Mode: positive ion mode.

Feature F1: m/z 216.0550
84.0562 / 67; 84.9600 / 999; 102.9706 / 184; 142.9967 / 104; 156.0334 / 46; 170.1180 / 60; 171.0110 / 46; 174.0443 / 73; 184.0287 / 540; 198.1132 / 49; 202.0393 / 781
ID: Probably not a sample metabolite as such: calcium adduct ion, CaC7H14NO4+. (p = 0.68). Retention time: 3.3 min.

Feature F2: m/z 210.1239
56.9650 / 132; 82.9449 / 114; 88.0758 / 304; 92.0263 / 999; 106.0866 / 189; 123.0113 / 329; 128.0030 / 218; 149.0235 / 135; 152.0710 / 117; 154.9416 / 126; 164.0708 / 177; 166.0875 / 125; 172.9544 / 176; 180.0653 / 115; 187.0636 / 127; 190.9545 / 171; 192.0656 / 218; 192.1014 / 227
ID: Fragments with one fitting formula: 152.0710 C8H10NO2+, 106.0866 C4H12NO2+, 88.0758 C4H10NO+. Retention time: 3.9 min.

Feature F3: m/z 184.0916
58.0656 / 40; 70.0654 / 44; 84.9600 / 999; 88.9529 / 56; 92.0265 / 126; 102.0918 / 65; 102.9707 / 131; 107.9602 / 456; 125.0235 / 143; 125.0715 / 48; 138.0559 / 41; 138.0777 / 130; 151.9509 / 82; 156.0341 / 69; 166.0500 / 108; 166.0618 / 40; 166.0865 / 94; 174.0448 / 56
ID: No confident match or formula. Retention time: 4.1 min.

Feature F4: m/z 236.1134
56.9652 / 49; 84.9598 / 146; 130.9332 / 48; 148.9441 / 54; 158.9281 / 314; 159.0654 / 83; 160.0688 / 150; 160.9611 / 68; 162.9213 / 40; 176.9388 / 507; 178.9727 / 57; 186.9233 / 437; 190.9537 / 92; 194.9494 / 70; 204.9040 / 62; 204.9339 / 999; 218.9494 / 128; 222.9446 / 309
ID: Likely inorganic or metal-containing ion. (p = 0.80). Retention time: 4.1 min.

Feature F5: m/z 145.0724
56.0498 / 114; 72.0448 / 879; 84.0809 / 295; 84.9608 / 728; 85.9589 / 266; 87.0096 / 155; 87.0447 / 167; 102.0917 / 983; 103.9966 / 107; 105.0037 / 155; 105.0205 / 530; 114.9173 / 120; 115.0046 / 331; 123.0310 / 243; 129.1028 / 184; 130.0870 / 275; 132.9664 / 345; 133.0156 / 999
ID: Fragments with one fitting formula: 87.0447 C4H7O2+, 84.0809 C5H10N+, 72.0448 C3H6NO+, 56.0498 C3H6N+. Commonly read as 84.0809 (lysine or pipecolate immonium), though other structures fit. Retention time: 4.3 min.

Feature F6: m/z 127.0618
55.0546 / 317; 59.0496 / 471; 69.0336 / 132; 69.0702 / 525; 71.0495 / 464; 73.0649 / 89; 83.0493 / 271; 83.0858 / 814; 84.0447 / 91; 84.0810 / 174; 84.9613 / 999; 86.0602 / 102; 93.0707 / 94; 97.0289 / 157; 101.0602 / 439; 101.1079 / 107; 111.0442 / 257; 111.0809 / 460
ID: Fragments with one fitting formula: 111.0442 C6H7O2+, 97.0289 C5H5O2+, 86.0602 C4H8NO+, 84.0447 C4H6NO+, 83.0493 C5H7O+, 73.0649 C4H9O+, 71.0495 C4H7O+, 69.0702 C5H9+, 69.0336 C4H5O+, 59.0496 C3H7O+, 55.0546 C4H7+. Retention time: 4.8 min.

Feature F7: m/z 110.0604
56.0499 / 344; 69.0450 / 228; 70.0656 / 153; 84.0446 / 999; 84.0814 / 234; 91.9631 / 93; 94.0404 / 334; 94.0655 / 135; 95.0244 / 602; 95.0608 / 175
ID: Tentative composition C6H8NO+. Retention time: 5.0 min.

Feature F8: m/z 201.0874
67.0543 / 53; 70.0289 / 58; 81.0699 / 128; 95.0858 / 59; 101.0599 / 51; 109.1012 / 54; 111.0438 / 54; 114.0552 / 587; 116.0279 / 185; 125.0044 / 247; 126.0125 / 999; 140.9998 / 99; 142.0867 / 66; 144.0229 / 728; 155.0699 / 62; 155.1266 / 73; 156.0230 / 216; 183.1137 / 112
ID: Composition C8H13N2O4+; not identified further. This scan alone may not settle the call. Some main peaks are unassigned, so the spectrum may be mixed. Retention time: 5.1 min.

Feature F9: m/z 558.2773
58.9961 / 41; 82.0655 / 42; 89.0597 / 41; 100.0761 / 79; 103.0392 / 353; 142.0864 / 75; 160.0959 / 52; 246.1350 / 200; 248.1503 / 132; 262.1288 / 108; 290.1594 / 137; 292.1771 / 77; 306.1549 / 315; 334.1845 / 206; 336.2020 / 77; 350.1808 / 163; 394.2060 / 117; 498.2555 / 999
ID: Mass differences fit C2H4O2 to 498.2555. Fragments with one fitting formula: 142.0864 C7H12NO2+, 103.0392 C4H7O3+, 100.0761 C5H10NO+. Retention time: 5.2 min.

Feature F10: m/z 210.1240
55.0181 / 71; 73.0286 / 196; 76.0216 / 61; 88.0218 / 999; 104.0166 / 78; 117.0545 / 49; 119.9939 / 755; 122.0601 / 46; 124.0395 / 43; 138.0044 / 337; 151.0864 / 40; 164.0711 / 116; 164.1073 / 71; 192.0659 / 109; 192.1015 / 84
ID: Fragments with one fitting formula: 164.1073 C10H14NO+, 73.0286 C3H5O2+, 55.0181 C3H3O+. Retention time: 5.3 min.

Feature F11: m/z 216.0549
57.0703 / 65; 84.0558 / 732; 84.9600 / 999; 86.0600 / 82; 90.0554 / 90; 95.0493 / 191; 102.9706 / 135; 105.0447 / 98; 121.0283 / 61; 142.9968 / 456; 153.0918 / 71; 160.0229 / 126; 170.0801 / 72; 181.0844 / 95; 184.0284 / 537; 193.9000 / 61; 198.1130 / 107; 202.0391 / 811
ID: Mass differences fit CH4O to 184.0284. Fragments with one fitting formula: 153.0918 C9H13O2+, 121.0283 C7H5O2+, 105.0447 C6H5N2+, 95.0493 C6H7O+, 90.0554 C3H8NO2+, 86.0600 C4H8NO+, 84.0558 C3H6N3+, 57.0703 C4H9+. Retention time: 5.3 min.

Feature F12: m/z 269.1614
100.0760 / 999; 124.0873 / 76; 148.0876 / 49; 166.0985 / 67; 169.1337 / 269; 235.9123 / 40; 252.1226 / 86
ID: Ranked ion formulas (unconfirmed): C12H21N4O3+, score 0.84. If right, neutral C12H20N4O3, [M+H]+. Under C12H21N4O3+: fragment formulas: 169.1337 C9H17N2O+, 166.0985 C8H12N3O+, 148.0876 C8H10N3+, 124.0873 C6H10N3+, 100.0760 C5H10NO+. Retention time: 5.4 min.

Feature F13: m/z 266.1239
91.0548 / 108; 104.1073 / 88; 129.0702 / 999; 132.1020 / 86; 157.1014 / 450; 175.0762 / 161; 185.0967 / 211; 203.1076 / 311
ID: Fragments with one fitting formula: 132.1020 C6H14NO2+, 104.1073 C5H14NO+. Retention time: 5.9 min.

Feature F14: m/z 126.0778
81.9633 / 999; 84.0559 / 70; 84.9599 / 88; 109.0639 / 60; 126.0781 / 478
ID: Tentative composition C4H8N5+. This spectrum alone may not be enough to confirm it. Some main peaks are unassigned, so the spectrum may be mixed. Retention time: 6.2 min.

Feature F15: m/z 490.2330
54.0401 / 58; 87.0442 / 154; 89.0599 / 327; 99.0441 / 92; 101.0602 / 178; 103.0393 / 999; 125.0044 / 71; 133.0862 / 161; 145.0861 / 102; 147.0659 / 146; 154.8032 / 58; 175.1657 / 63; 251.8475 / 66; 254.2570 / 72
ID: Ranked ion formulas (unconfirmed): C19H40NO11S+, score 0.15. Fragments with one fitting formula: 147.0659 C6H11O4+, 145.0861 C7H13O3+, 133.0862 C6H13O3+, 103.0393 C4H7O3+, 101.0602 C5H9O2+, 99.0441 C5H7O2+, 89.0599 C4H9O2+, 87.0442 C4H7O2+. Commonly read as 133.0862 (polyethylene glycol unit), 89.0599 (polyethylene glycol unit), though other structures fit. Retention time: 6.4 min.

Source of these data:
Instrument: Q Exactive
Preparation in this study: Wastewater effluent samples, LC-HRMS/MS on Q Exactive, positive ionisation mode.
Material: wastewater effluent
Method: positive mode LC-MS/MS Q Exactive
Study: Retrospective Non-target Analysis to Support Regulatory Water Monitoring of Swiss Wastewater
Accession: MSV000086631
